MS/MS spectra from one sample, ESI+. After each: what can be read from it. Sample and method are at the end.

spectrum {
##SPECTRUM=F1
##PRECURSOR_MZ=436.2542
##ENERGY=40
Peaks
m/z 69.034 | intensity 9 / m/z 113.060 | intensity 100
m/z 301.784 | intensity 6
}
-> Ion C20H38NO9+, likely [M+NH4]+ of C20H34O9; structure open. Likely class: Carboxylic acids and derivatives. Confidence 0.87. Retention 3.0 min.
Possible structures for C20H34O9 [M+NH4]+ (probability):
  0.57 C=C(C)C(=O)OCCOCCOCCOCCOCCOCCOC(=O)C(=C)C
  0.43 not listed
Assigned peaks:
  69.034 C4H5O+
  113.060 C6H9O2+

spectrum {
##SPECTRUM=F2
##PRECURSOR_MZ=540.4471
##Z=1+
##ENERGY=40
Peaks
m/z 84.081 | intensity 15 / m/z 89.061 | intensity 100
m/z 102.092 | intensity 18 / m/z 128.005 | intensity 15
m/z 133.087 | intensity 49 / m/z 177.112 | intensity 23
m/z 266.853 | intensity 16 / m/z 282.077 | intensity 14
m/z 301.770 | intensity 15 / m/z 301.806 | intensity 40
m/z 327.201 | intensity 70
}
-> Best ion formula, uncertain: C28H62NO8+. This spectrum alone may not be enough to confirm it. Retention 3.0 min.

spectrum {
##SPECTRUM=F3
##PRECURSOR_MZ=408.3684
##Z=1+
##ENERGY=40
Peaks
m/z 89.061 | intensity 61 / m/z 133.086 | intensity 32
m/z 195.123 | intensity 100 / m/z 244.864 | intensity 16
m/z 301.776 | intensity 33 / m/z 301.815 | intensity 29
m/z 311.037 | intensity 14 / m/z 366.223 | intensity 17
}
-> Ion C22H50NO5+, likely [M+NH4]+ of C22H46O5; structure open. Likely class: Organooxygen compounds. Confidence 0.80. The spectrum may be mixed. Retention 3.1 min.
Possible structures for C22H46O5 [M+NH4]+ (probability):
  0.29 2-[2-[2-(2-tetradecoxyethoxy)ethoxy]ethoxy]ethanol, CCCCCCCCCCCCCCOCCOCCOCCOCCO
  0.03 CCCCCCCCCCCCC(C)OCCOCCOCCOCCO (in silico)
  0.68 not listed
Assigned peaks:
  195.123 C8H19O5+

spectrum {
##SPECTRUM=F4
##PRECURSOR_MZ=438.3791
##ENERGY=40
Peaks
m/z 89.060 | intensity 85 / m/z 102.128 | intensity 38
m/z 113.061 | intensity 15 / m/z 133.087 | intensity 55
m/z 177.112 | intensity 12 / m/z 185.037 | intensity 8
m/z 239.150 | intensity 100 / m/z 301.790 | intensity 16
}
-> Best ion formula, uncertain: C23H52NO6+. Likely class: Organooxygen compounds. Confidence 0.75. Retention 3.1 min.
Assigned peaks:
  113.061 C6H9O2+
  239.150 C10H23O6+

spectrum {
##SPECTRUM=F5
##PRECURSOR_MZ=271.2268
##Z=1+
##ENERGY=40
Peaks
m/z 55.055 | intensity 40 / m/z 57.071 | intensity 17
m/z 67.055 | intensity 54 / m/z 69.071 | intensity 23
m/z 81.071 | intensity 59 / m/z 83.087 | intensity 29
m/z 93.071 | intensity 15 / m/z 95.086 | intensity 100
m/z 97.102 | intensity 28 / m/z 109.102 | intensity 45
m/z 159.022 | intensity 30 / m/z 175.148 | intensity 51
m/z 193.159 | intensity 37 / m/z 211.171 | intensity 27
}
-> Ion C16H31O3+, likely [M+H]+ of C16H30O3; structure open. Confidence 0.75. Retention 3.1 min.
Assigned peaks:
  55.055 C4H7+
  57.071 C4H9+
  67.055 C5H7+
  69.071 C5H9+
  81.071 C6H9+
  83.087 C6H11+
  93.071 C7H9+
  95.086 C7H11+
  97.102 C7H13+
  109.102 C8H13+
  175.148 C13H19+
  193.159 C13H21O+
  211.171 C13H23O2+

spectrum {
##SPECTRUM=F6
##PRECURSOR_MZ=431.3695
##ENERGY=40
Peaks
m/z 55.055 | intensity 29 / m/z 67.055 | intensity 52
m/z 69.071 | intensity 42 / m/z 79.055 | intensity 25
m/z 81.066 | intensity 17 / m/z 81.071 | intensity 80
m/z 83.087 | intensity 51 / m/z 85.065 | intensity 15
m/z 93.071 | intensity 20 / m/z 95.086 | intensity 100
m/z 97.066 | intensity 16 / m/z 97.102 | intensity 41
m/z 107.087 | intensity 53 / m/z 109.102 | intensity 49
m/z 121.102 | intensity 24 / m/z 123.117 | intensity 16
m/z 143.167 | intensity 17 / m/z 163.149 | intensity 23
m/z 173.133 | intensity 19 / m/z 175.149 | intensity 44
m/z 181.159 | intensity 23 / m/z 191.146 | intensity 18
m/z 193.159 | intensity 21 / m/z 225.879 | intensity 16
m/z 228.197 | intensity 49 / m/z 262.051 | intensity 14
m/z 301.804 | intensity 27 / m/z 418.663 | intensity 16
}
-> Fragments with one fitting formula: 173.133 C13H17+, 163.149 C12H19+, 123.117 C9H15+, 121.102 C9H13+, 109.102 C8H13+, 107.087 C8H11+, 97.102 C7H13+, 97.066 C6H9O+, 95.086 C7H11+, 93.071 C7H9+, 85.065 C5H9O+, 81.071 C6H9+. No confident formula. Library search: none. The spectrum may be mixed. Retention 3.1 min.

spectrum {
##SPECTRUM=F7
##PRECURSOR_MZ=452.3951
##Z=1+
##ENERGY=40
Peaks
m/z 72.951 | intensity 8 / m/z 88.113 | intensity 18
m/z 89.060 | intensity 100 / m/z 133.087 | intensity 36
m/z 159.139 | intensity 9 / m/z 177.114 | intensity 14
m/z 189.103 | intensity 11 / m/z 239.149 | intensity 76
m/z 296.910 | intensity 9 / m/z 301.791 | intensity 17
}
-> Likely CCCCCCCCCCCCCCOCCOCCOCCOCCOCCO or a close isomer (C24H50O6, [M+NH4]+). Likely class: Organooxygen compounds. Confidence 0.72. Retention 3.1 min.
Possible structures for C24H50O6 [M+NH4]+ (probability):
  0.72 CCCCCCCCCCCCCCOCCOCCOCCOCCOCCO
  0.28 not listed
Assigned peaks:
  159.139 C9H19O2+

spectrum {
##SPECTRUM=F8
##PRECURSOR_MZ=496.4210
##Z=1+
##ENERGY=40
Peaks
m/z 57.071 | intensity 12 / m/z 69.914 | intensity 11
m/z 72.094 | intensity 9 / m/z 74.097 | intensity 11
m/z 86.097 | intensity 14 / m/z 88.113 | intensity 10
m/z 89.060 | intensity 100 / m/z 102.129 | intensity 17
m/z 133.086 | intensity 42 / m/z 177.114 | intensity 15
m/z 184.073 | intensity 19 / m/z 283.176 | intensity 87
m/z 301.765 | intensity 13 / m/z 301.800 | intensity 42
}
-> Ion C26H58NO7+, likely [M+NH4]+ of C26H54O7; structure open. Confidence 0.72. Retention 3.1 min.
Possible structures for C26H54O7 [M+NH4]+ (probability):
  0.27 3,6,9,12,15,18-Hexaoxadotriacontan-1-ol, CCCCCCCCCCCCCCOCCOCCOCCOCCOCCOCCO
  0.73 not listed
Assigned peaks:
  57.071 C4H9+

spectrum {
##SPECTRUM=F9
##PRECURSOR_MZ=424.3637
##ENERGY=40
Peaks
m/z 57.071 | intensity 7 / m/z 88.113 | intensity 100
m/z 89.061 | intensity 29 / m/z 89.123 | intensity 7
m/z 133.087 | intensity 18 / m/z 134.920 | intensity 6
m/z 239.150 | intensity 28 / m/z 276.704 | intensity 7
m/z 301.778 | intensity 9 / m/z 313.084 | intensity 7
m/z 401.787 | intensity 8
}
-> Best ion formula, uncertain: C22H50NO6+. Likely class: Organooxygen compounds. Confidence 0.86. Retention 3.1 min.
Assigned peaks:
  57.071 C4H9+
  239.150 C10H23O6+

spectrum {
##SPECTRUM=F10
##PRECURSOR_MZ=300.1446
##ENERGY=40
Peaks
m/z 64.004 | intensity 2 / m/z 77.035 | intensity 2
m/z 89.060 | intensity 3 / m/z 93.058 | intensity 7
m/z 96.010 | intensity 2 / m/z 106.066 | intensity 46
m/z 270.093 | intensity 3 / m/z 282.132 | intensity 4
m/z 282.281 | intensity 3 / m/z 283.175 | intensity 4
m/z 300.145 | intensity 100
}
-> Formula candidates: C14H22NO6+, score 0.89. If right, neutral C14H21NO6, [M+H]+. If C14H22NO6+: assigned ions: 106.066 C7H8N+, 89.060 C4H9O2+. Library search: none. Retention 3.1 min.

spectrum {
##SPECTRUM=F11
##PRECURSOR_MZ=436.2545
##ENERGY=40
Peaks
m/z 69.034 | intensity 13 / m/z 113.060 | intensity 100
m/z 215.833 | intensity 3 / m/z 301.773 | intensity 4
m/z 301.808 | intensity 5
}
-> Tentatively C=C(C)C(=O)OCCOCCOCCOCCOCCOCCOC(=O)C(=C)C (C20H34O9, [M+NH4]+). Likely class: Carboxylic acids and derivatives. Confidence 0.68. Retention 3.1 min.
Possible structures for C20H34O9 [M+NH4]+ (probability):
  0.68 C=C(C)C(=O)OCCOCCOCCOCCOCCOCCOC(=O)C(=C)C
  0.32 not listed
Assigned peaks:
  69.034 C4H5O+
  113.060 C6H9O2+

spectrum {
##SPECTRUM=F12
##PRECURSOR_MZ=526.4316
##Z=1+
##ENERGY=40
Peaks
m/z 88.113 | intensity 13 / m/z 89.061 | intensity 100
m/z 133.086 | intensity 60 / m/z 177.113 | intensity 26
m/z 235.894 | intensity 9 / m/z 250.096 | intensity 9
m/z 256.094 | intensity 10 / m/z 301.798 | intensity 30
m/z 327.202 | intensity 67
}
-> Ion C27H60NO8+, likely [M+NH4]+ of C27H56O8; structure open. Likely class: Organooxygen compounds. Confidence 0.89. Retention 3.1 min.
Possible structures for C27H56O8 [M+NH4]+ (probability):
  0.26 CCCCCCCCCCCCCOCCOCCOCCOCCOCCOCCOCCO
  0.06 CCCCCCCCCCCC(C)OCCOCCOCCOCCOCCOCCOCCO (in silico)
  0.68 not listed

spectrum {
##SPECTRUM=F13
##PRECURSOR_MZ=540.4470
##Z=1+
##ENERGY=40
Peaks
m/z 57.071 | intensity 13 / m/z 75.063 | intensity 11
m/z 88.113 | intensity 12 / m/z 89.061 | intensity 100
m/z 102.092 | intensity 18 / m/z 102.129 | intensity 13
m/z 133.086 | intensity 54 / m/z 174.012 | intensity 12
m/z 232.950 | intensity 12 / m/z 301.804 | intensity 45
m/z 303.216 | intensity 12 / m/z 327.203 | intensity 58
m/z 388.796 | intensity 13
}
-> Tentatively CCCCCCCCCCCCCCOCCOCCOCCOCCOCCOCCOCCO or a related isomer (C28H58O8, [M+NH4]+). Likely class: Organooxygen compounds. Confidence 0.55. Retention 3.1 min.
Possible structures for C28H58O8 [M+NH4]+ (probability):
  0.55 CCCCCCCCCCCCCCOCCOCCOCCOCCOCCOCCOCCO
  0.45 not listed
Assigned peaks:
  57.071 C4H9+
  327.203 C14H31O8+

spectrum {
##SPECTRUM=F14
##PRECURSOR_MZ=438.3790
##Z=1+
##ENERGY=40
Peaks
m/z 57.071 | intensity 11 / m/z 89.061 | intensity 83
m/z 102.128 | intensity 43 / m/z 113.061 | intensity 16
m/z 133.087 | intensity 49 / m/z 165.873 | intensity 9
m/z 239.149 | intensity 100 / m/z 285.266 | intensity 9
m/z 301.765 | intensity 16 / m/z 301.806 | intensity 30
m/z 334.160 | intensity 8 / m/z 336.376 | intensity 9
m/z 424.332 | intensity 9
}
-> Composition C23H52NO6+; not identified further. Likely class: Organooxygen compounds. This scan alone may not settle the call. Confidence 0.94. Retention 3.2 min.
Assigned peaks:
  57.071 C4H9+
  113.061 C6H9O2+

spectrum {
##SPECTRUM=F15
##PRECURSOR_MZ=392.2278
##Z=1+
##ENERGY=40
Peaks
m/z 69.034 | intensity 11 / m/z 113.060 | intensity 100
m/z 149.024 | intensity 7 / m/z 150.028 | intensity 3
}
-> Tentatively C=C(C)C(=O)OCCOCCOCCOCCOCCOC(=O)C(=C)C (C18H30O8, [M+NH4]+). Confidence 0.69. Retention 3.2 min.
Possible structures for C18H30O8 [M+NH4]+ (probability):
  0.69 C=C(C)C(=O)OCCOCCOCCOCCOCCOC(=O)C(=C)C
  0.31 not listed
Assigned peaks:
  69.034 C4H5O+
  113.060 C6H9O2+
  149.024 C8H5O3+

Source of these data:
Organism or sample type: Homo sapiens; Rickettsia parkeri
Acquired on: Thermo Q Exactive HF hybrid Orbitrap
Sample metadata: material: A549 cells; strain: A549; treatment: Rickettsia parkeri infection; time: 4 days
Title: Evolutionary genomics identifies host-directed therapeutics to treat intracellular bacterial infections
